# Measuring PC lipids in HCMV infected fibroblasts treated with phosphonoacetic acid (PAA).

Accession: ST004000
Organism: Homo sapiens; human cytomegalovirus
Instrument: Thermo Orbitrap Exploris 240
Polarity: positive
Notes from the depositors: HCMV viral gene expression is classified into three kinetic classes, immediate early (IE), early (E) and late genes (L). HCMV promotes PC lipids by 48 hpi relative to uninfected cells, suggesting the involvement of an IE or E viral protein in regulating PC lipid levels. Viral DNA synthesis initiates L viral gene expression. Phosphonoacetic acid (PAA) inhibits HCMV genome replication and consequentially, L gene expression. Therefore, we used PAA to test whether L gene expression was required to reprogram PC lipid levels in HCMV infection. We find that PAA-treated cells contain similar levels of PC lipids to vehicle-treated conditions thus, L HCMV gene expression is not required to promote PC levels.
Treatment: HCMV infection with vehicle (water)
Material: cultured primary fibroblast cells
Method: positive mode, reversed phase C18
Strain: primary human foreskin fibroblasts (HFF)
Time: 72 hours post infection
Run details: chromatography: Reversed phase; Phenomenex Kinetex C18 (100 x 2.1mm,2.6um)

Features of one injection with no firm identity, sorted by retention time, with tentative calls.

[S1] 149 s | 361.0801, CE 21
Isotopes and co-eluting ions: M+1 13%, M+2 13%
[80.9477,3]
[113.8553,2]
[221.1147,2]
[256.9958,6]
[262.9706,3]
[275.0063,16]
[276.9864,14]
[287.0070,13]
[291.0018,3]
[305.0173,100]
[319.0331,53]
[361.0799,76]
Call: Likely metal adduct ion. Confidence 0.75.

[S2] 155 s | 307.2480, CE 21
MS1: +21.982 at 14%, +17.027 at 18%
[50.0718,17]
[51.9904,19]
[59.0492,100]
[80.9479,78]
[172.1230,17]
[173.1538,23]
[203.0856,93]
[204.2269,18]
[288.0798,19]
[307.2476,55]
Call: Ion formula C16H35O5+; adduct and structure open. This scan alone may not settle the call. Much of the strong signal is not assigned to this ion.

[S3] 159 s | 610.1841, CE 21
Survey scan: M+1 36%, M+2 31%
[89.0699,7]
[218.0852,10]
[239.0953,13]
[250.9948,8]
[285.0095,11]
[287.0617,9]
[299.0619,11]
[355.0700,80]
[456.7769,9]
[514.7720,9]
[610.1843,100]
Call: Likely siloxane background ion. This scan alone may not settle the call. Confidence 0.93.

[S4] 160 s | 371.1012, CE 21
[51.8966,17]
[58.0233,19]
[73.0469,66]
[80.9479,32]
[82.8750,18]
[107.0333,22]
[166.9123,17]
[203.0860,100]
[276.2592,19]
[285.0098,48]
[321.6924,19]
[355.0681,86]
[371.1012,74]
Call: Likely siloxane background ion. Confidence 0.95.

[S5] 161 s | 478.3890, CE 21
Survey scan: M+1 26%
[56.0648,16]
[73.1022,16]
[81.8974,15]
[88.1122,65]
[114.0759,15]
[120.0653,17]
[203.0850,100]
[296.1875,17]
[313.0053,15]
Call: Tentative composition C29H52NO4+.

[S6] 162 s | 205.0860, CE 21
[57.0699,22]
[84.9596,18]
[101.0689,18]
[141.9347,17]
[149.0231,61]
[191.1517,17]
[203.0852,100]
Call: Tentative composition C12H13O3+.

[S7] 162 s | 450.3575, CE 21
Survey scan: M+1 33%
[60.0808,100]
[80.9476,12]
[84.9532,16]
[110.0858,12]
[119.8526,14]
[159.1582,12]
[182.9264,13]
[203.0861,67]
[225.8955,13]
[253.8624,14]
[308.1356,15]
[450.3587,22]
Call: Tentative composition C27H48NO4+. This scan alone may not settle the call.

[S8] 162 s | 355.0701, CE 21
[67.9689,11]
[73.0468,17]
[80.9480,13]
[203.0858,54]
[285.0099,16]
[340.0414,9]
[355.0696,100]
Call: Likely siloxane background ion. Confidence 0.95.

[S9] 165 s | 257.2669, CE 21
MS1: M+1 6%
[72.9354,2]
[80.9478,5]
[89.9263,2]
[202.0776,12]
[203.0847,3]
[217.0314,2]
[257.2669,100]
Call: Tentative composition C16H34NO+. What was isolated is the M+1 isotope of that ion.

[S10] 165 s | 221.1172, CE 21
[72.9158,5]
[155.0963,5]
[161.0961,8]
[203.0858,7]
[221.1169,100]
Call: Tentative composition C13H17O3+.

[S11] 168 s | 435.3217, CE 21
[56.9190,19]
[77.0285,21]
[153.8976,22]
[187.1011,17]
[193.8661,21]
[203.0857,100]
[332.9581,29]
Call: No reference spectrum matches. Formula candidates: C25H43N2O4+ (26% of fragment height). The spectrum may be mixed.

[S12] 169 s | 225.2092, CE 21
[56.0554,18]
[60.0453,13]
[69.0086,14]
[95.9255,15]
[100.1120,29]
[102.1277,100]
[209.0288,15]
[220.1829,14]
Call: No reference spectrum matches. Formula: undetermined. The spectrum may be mixed.

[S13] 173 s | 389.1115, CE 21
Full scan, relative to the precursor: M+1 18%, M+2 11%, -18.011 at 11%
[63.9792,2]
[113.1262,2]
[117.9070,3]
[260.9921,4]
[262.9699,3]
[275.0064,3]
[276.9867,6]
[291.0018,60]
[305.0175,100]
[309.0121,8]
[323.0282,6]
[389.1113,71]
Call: Likely metal adduct ion. Confidence 0.75.

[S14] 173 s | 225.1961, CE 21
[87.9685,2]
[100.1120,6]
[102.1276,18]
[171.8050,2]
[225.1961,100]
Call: Ion C13H25N2O+, likely [M+H]+ of C13H24N2O; structure open. Confidence 0.78. The spectrum may be mixed.
Peak formulas, by exact mass: 100.1120 = C6H14N+; 102.1276 = C6H16N+; 225.1961 = C13H25N2O+ precursor
Possible structures for C13H24N2O [M+H]+ (probability): 41% Dicyclohexylurea, O=C(NC1CCCCC1)NC1CCCCC1; 59% something else

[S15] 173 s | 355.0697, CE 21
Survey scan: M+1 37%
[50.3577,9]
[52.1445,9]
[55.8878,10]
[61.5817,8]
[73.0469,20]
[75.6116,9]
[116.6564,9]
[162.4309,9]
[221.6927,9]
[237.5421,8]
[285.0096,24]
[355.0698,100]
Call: Likely siloxane background ion. This scan alone may not settle the call. Confidence 0.93.

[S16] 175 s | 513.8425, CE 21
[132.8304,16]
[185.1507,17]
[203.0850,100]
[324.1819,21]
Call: Likely inorganic or metal-containing ion. This scan alone may not settle the call. Confidence 0.78.

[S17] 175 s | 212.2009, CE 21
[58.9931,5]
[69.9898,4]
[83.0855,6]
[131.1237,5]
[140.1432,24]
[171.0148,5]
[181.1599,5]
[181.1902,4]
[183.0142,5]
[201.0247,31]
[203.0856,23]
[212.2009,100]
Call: Tentative composition C13H26NO+.

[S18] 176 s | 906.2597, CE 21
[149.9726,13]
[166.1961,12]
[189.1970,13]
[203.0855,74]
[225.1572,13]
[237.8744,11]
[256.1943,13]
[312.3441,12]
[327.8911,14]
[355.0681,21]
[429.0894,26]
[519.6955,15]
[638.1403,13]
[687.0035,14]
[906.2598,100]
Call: Likely siloxane background ion. This scan alone may not settle the call. Confidence 0.93.

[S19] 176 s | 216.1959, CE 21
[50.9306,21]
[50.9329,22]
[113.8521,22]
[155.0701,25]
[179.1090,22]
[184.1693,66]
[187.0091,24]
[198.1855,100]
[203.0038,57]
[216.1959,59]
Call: Ion formula C12H26NO2+; adduct and structure open. This scan alone may not settle the call.
